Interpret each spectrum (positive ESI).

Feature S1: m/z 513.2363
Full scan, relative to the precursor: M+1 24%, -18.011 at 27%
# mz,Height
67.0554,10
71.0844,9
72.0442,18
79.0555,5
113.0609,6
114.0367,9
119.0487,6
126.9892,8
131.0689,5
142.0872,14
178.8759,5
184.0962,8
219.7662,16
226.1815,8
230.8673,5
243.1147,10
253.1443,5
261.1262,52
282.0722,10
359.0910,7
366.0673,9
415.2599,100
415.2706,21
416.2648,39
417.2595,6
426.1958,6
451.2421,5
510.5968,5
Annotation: Precursor loses H3PO4 to 415.2599. Fragment formulas: 415.2706 C21H40N2O4P+, 142.0872 C7H12NO2+, 72.0442 C3H6NO+, 67.0554 C5H7+. [M+H]+ of C21H41N2O8PS, probably decanoyl-4'-phosphopantetheine, CCCCCCCCCC(=O)SCCNC(=O)CCNC(=O)C(O)C(C)(C)COP(=O)(O)O. Confidence 0.76. Retention time: 10.3 min. CE 15.
Possible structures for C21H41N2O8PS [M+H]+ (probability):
  decanoyl-4'-phosphopantetheine, CCCCCCCCCC(=O)SCCNC(=O)CCNC(=O)C(O)C(C)(C)COP(=O)(O)O, p=0.76
  other, p=0.24

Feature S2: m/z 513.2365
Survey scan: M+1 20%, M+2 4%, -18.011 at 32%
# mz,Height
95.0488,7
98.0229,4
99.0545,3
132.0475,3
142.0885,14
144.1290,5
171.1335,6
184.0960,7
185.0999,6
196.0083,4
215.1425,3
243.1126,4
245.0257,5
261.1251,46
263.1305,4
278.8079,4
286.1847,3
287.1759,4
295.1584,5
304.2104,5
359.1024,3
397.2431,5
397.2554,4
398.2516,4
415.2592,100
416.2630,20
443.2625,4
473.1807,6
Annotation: Precursor loses H3PO4 to 415.2592. Fragment formulas: 397.2431 C17H38N2O6P+, 185.0999 C10H17OS+, 184.0960 C9H14NO3+, 98.0229 C4H4NO2+, 95.0488 C6H7O+. [M+H]+ of C21H41N2O8PS, probably decanoyl-4'-phosphopantetheine, CCCCCCCCCC(=O)SCCNC(=O)CCNC(=O)C(O)C(C)(C)COP(=O)(O)O. Confidence 0.71. Retention time: 10.4 min. CE 15.
Possible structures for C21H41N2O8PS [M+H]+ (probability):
  decanoyl-4'-phosphopantetheine, CCCCCCCCCC(=O)SCCNC(=O)CCNC(=O)C(O)C(C)(C)COP(=O)(O)O, p=0.71
  other, p=0.29

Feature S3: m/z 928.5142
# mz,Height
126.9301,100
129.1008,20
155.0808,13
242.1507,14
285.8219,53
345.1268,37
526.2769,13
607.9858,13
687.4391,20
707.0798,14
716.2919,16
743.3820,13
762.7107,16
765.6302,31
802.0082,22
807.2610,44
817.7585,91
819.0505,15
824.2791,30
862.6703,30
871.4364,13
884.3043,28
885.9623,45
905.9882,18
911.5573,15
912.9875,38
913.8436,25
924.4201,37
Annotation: No formula scored well. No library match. The spectrum may be mixed. Retention time: 10.4 min. CE 15.

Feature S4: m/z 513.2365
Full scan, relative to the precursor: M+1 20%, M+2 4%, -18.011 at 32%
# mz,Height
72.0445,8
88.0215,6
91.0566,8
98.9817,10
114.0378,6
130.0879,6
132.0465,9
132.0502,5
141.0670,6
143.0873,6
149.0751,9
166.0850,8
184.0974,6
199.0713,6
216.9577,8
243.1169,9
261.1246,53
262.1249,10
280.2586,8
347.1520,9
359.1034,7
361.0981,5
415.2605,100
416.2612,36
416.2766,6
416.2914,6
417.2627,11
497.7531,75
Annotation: Precursor loses H3PO4 to 415.2605. Fragment formulas: 415.2605 C21H39N2O4S+, 149.0751 C5H13N2OS+, 132.0465 C5H10NOS+. [M+H]+ of C21H41N2O8PS, probably decanoyl-4'-phosphopantetheine, CCCCCCCCCC(=O)SCCNC(=O)CCNC(=O)C(O)C(C)(C)COP(=O)(O)O. Confidence 0.71. Retention time: 10.4 min. CE 15.
Possible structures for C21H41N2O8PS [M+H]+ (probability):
  decanoyl-4'-phosphopantetheine, CCCCCCCCCC(=O)SCCNC(=O)CCNC(=O)C(O)C(C)(C)COP(=O)(O)O, p=0.71
  other, p=0.29

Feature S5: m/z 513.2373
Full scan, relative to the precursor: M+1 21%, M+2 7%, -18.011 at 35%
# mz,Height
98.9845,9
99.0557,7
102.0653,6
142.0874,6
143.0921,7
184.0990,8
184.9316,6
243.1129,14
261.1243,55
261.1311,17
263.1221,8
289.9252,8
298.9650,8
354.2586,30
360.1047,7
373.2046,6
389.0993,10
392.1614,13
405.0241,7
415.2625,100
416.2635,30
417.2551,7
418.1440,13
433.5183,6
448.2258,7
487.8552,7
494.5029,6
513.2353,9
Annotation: Precursor loses H3PO4 to 415.2625. Fragments: 418.1440 C18H29NO6PS+, 415.2625 C21H39N2O4S+, 392.1614 C17H31NO5PS+, 142.0874 C7H12NO2+, 99.0557 C4H7N2O+, 98.9845 H4O4P+. [M+H]+ of C21H41N2O8PS, probably decanoyl-4'-phosphopantetheine, CCCCCCCCCC(=O)SCCNC(=O)CCNC(=O)C(O)C(C)(C)COP(=O)(O)O. Confidence 0.71. Retention time: 10.4 min. CE 15.
Possible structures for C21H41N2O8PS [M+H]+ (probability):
  decanoyl-4'-phosphopantetheine, CCCCCCCCCC(=O)SCCNC(=O)CCNC(=O)C(O)C(C)(C)COP(=O)(O)O, p=0.71
  other, p=0.29

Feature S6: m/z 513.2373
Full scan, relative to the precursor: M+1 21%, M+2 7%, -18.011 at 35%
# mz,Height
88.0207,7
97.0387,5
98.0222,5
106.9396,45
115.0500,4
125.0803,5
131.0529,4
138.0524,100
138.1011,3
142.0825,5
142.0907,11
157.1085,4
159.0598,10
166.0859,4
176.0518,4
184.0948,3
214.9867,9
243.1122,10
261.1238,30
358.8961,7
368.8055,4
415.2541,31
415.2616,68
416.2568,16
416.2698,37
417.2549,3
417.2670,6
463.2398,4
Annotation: Precursor loses H3PO4 to 415.2616. [M+H]+ of C21H41N2O8PS, probably decanoyl-4'-phosphopantetheine, CCCCCCCCCC(=O)SCCNC(=O)CCNC(=O)C(O)C(C)(C)COP(=O)(O)O. This scan alone may not settle the call. Confidence 0.70. Retention time: 10.4 min. CE 15.
Possible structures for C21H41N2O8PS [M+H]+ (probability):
  decanoyl-4'-phosphopantetheine, CCCCCCCCCC(=O)SCCNC(=O)CCNC(=O)C(O)C(C)(C)COP(=O)(O)O, p=0.70
  other, p=0.30

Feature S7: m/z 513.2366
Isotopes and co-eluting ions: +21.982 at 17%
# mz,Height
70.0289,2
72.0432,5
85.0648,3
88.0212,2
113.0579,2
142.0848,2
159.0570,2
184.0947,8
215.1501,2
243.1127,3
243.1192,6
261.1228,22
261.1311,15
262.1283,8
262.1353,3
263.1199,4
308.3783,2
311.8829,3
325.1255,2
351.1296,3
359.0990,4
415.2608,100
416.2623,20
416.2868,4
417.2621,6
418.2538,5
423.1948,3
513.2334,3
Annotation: Precursor loses H3PO4 to 415.2608. Assigned ions: 415.2608 C21H39N2O4S+, 359.0990 C11H24N2O7PS+, 184.0947 C9H14NO3+, 72.0432 C3H6NO+. [M+H]+ of C21H41N2O8PS, probably decanoyl-4'-phosphopantetheine, CCCCCCCCCC(=O)SCCNC(=O)CCNC(=O)C(O)C(C)(C)COP(=O)(O)O. Confidence 0.72. Retention time: 10.5 min. CE 15.
Possible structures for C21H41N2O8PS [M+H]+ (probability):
  decanoyl-4'-phosphopantetheine, CCCCCCCCCC(=O)SCCNC(=O)CCNC(=O)C(O)C(C)(C)COP(=O)(O)O, p=0.72
  other, p=0.28

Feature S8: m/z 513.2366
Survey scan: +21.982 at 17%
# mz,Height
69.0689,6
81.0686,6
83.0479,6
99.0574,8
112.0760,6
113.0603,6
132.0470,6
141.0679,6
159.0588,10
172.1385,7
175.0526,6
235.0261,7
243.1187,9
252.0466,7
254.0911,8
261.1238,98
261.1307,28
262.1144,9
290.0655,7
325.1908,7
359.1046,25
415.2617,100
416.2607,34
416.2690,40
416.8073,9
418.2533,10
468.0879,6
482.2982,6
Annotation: Precursor loses H3PO4 to 415.2617. Main product ions: 415.2617 C21H39N2O4S+, 359.1046 C11H24N2O7PS+, 254.0911 C12H17NO3P+, 159.0588 C6H11N2OS+, 113.0603 C6H9O2+, 112.0760 C6H10NO+. [M+H]+ of C21H41N2O8PS, probably decanoyl-4'-phosphopantetheine, CCCCCCCCCC(=O)SCCNC(=O)CCNC(=O)C(O)C(C)(C)COP(=O)(O)O. Confidence 0.72. Retention time: 10.5 min. CE 15.
Possible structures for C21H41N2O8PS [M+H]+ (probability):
  decanoyl-4'-phosphopantetheine, CCCCCCCCCC(=O)SCCNC(=O)CCNC(=O)C(O)C(C)(C)COP(=O)(O)O, p=0.72
  other, p=0.28

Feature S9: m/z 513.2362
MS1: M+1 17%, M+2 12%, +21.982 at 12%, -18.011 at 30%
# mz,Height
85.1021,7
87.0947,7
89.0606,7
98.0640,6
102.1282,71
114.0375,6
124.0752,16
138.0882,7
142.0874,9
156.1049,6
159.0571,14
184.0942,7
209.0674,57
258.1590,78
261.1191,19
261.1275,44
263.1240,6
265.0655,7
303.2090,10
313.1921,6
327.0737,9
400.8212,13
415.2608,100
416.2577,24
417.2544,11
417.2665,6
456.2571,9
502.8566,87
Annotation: Precursor loses H3PO4 to 415.2608. [M+H]+ of C21H41N2O8PS, probably decanoyl-4'-phosphopantetheine, CCCCCCCCCC(=O)SCCNC(=O)CCNC(=O)C(O)C(C)(C)COP(=O)(O)O. This scan alone may not settle the call. Confidence 0.70. Retention time: 10.5 min. CE 15.
Possible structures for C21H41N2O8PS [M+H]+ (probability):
  decanoyl-4'-phosphopantetheine, CCCCCCCCCC(=O)SCCNC(=O)CCNC(=O)C(O)C(C)(C)COP(=O)(O)O, p=0.70
  other, p=0.30

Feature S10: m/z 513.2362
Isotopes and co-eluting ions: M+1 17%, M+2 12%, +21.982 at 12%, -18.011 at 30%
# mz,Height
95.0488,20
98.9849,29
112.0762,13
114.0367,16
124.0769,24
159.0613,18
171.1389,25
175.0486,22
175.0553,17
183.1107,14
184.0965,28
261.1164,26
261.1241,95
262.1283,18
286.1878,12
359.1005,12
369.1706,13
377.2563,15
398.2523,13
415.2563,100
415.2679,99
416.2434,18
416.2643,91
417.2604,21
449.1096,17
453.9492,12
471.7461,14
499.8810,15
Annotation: Precursor loses H3PO4 to 415.2563. Fragment formulas: 415.2679 C21H40N2O4P+, 184.0965 C9H14NO3+, 171.1389 C10H19O2+, 98.9849 H4O4P+. C21H42N2O8PS+; most likely C21H41N2O8PS as [M+H]+. No structure assigned. Confidence 0.75. Retention time: 10.5 min. CE 15.
Possible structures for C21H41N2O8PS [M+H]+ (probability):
  decanoyl-4'-phosphopantetheine, CCCCCCCCCC(=O)SCCNC(=O)CCNC(=O)C(O)C(C)(C)COP(=O)(O)O, p=0.38
  other, p=0.62

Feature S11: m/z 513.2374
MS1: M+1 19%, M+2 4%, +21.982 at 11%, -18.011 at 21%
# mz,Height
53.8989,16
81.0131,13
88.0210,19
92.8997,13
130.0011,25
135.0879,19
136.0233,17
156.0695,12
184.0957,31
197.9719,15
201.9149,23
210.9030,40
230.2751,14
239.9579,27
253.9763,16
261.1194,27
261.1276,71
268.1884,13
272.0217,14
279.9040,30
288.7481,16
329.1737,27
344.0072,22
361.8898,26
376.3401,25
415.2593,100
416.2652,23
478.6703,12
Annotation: Precursor loses H3PO4 to 415.2593. Assigned ions: 184.0957 C9H14NO3+, 88.0210 C3H6NS+. Best ion formula, uncertain: C21H42N2O8PS+. Confidence 0.58. Retention time: 10.5 min. CE 15.
Possible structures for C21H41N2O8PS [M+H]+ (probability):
  decanoyl-4'-phosphopantetheine, CCCCCCCCCC(=O)SCCNC(=O)CCNC(=O)C(O)C(C)(C)COP(=O)(O)O, p=0.38
  other, p=0.62

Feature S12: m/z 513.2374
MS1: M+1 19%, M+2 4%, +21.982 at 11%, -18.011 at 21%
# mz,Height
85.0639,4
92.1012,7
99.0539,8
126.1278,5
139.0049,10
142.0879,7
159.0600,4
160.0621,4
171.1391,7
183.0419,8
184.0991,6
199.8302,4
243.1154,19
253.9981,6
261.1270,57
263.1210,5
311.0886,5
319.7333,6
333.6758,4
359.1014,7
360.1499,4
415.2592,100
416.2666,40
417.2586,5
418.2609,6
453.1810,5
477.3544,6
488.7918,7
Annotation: Precursor loses H3PO4 to 415.2592. [M+H]+ of C21H41N2O8PS, probably decanoyl-4'-phosphopantetheine, CCCCCCCCCC(=O)SCCNC(=O)CCNC(=O)C(O)C(C)(C)COP(=O)(O)O. Likely class: Carboxylic acids and derivatives. Confidence 0.71. Retention time: 10.5 min. CE 15.
Possible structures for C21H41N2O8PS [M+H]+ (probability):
  decanoyl-4'-phosphopantetheine, CCCCCCCCCC(=O)SCCNC(=O)CCNC(=O)C(O)C(C)(C)COP(=O)(O)O, p=0.71
  other, p=0.29

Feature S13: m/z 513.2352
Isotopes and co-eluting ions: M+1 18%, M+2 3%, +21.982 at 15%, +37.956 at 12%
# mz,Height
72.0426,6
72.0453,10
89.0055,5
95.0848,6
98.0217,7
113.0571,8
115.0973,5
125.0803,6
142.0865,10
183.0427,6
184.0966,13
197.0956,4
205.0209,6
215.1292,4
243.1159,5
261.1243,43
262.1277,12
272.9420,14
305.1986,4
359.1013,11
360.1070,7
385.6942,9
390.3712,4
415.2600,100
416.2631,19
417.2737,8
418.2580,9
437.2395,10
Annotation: Precursor loses H3PO4 to 415.2600. Fragment formulas: 359.1013 C11H24N2O7PS+, 184.0966 C9H14NO3+. [M+H]+ of C21H41N2O8PS, probably decanoyl-4'-phosphopantetheine, CCCCCCCCCC(=O)SCCNC(=O)CCNC(=O)C(O)C(C)(C)COP(=O)(O)O. Confidence 0.71. Retention time: 10.5 min. CE 15.
Possible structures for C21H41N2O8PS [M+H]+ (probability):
  decanoyl-4'-phosphopantetheine, CCCCCCCCCC(=O)SCCNC(=O)CCNC(=O)C(O)C(C)(C)COP(=O)(O)O, p=0.71
  other, p=0.29

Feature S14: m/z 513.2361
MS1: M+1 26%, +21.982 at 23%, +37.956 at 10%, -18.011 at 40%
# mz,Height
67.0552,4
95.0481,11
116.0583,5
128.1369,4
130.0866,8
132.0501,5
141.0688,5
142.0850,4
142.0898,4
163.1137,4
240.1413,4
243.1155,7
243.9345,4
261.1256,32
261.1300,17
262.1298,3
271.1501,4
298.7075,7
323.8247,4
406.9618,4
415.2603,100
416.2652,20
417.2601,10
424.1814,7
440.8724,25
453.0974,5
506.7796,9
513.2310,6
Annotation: Precursor loses H3PO4 to 415.2603. Main product ions: 415.2603 C21H39N2O4S+, 163.1137 C8H19OS+, 130.0866 C6H12NO2+, 95.0481 C6H7O+. [M+H]+ of C21H41N2O8PS; best candidate, uncertain: decanoyl-4'-phosphopantetheine, CCCCCCCCCC(=O)SCCNC(=O)CCNC(=O)C(O)C(C)(C)COP(=O)(O)O. Confidence 0.68. Retention time: 10.5 min. CE 15.
Possible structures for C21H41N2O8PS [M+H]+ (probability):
  decanoyl-4'-phosphopantetheine, CCCCCCCCCC(=O)SCCNC(=O)CCNC(=O)C(O)C(C)(C)COP(=O)(O)O, p=0.68
  other, p=0.32

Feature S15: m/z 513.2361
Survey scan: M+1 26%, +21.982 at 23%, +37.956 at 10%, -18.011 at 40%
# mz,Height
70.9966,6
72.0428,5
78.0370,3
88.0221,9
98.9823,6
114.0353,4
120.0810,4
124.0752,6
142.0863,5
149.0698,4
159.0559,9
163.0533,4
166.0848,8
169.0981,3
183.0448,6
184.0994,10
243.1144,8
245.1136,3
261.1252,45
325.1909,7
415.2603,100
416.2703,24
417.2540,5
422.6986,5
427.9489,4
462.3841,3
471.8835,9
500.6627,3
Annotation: Precursor loses H3PO4 to 415.2603. Fragment formulas: 415.2603 C21H39N2O4S+, 166.0848 C9H12NO2+, 124.0752 C7H10NO+, 98.9823 H4O4P+, 88.0221 C3H6NS+, 70.9966 C3H3S+. [M+H]+ of C21H41N2O8PS, probably decanoyl-4'-phosphopantetheine, CCCCCCCCCC(=O)SCCNC(=O)CCNC(=O)C(O)C(C)(C)COP(=O)(O)O. Confidence 0.71. Retention time: 10.5 min. CE 15.
Possible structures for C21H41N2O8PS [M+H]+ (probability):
  decanoyl-4'-phosphopantetheine, CCCCCCCCCC(=O)SCCNC(=O)CCNC(=O)C(O)C(C)(C)COP(=O)(O)O, p=0.71
  other, p=0.29

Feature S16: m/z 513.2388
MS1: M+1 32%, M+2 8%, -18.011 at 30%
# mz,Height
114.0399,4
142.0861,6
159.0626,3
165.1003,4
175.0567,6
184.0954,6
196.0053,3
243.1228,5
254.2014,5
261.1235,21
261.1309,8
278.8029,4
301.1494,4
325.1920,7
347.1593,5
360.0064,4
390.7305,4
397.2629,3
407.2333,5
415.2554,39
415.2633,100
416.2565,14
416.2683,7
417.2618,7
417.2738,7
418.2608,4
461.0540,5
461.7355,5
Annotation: Precursor loses H3PO4 to 415.2633. [M+H]+ of C21H41N2O8PS, probably decanoyl-4'-phosphopantetheine, CCCCCCCCCC(=O)SCCNC(=O)CCNC(=O)C(O)C(C)(C)COP(=O)(O)O. Likely class: Carboxylic acids and derivatives. This scan alone may not settle the call. Confidence 0.70. Retention time: 10.5 min. CE 15.
Possible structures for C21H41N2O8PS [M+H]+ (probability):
  decanoyl-4'-phosphopantetheine, CCCCCCCCCC(=O)SCCNC(=O)CCNC(=O)C(O)C(C)(C)COP(=O)(O)O, p=0.70
  other, p=0.30

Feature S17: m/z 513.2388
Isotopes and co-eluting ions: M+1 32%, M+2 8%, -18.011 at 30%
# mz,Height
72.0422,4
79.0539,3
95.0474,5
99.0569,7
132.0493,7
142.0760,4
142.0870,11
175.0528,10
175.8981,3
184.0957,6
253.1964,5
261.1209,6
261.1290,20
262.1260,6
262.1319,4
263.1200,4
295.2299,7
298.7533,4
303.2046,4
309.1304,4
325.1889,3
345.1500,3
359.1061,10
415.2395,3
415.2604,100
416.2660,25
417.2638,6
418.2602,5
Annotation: Precursor loses H3PO4 to 415.2604. [M+H]+ of C21H41N2O8PS, probably decanoyl-4'-phosphopantetheine, CCCCCCCCCC(=O)SCCNC(=O)CCNC(=O)C(O)C(C)(C)COP(=O)(O)O. Likely class: Carboxylic acids and derivatives. This scan alone may not settle the call. Confidence 0.70. Retention time: 10.6 min. CE 15.
Possible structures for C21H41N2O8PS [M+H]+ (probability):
  decanoyl-4'-phosphopantetheine, CCCCCCCCCC(=O)SCCNC(=O)CCNC(=O)C(O)C(C)(C)COP(=O)(O)O, p=0.70
  other, p=0.30

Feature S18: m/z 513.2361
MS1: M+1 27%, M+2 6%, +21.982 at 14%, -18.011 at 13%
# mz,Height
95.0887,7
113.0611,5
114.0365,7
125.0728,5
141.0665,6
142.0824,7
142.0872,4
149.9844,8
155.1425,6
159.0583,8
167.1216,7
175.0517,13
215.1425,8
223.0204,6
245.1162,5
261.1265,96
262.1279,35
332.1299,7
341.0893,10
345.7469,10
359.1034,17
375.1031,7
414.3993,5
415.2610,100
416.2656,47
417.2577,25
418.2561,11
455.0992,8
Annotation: Precursor loses H3PO4 to 415.2610. Main product ions: 415.2610 C21H39N2O4S+, 359.1034 C11H24N2O7PS+, 341.0893 C11H22N2O6PS+, 159.0583 C6H11N2OS+. [M+H]+ of C21H41N2O8PS, probably decanoyl-4'-phosphopantetheine, CCCCCCCCCC(=O)SCCNC(=O)CCNC(=O)C(O)C(C)(C)COP(=O)(O)O. Confidence 0.71. Retention time: 10.6 min. CE 15.
Possible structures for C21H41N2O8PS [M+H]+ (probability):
  decanoyl-4'-phosphopantetheine, CCCCCCCCCC(=O)SCCNC(=O)CCNC(=O)C(O)C(C)(C)COP(=O)(O)O, p=0.71
  other, p=0.29

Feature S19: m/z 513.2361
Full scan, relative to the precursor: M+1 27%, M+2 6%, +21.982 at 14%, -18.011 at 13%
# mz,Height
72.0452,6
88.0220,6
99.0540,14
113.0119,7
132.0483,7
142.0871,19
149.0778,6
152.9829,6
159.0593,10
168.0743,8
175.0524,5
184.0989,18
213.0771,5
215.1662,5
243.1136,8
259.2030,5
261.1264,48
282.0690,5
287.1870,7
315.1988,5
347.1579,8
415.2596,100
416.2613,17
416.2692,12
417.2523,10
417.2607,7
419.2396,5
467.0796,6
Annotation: Precursor loses H3PO4 to 415.2596. Main product ions: 142.0871 C7H12NO2+, 99.0540 C4H7N2O+. [M+H]+ of C21H41N2O8PS, probably decanoyl-4'-phosphopantetheine, CCCCCCCCCC(=O)SCCNC(=O)CCNC(=O)C(O)C(C)(C)COP(=O)(O)O. Likely class: Carboxylic acids and derivatives. Confidence 0.71. Retention time: 10.6 min. CE 15.
Possible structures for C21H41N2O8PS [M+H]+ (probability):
  decanoyl-4'-phosphopantetheine, CCCCCCCCCC(=O)SCCNC(=O)CCNC(=O)C(O)C(C)(C)COP(=O)(O)O, p=0.71
  other, p=0.29

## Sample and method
Acquired on: Waters SYNAPT G2-S
